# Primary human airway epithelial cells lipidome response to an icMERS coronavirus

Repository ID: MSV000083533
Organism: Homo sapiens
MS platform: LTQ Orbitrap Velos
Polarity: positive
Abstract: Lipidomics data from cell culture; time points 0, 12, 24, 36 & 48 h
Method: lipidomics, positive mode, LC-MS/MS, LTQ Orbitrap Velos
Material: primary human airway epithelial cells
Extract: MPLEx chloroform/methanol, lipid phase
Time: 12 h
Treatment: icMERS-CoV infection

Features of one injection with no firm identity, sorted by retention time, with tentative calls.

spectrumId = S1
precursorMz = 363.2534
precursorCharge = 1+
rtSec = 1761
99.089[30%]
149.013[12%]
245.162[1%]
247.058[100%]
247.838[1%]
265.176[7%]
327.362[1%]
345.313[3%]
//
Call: Ion formula C22H35O4+; adduct and structure open. A better scan would help confirm this. Some main peaks are unassigned, so the spectrum may be mixed.

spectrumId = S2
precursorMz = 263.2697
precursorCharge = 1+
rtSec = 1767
95.086[3%]
104.992[1%]
105.034[1%]
109.101[3%]
119.085[1%]
121.101[1%]
123.081[1%]
123.117[2%]
132.138[100%] C7H18NO+
137.097[1%]
146.154[2%]
147.117[1%]
245.152[1%]
245.227[4%]
//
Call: Ion formula probably C14H35N2O2+. (p = 0.74)

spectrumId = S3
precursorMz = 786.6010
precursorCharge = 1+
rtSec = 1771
184.039[100%] C11H6NO2+
311.320[12%]
504.375[2%]
522.449[3%]
601.604[13%]
645.665[1%]
656.512[1%]
666.359[2%]
667.554[1%]
699.541[1%]
701.575[4%]
725.882[1%]
726.625[2%]
727.576[7%]
728.571[3%]
750.451[1%]
768.581[10%]
769.630[20%]
786.606[14%] C44H85NO8P+ (precursor)
//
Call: Ion formula probably C44H85NO8P+. (p = 0.76)
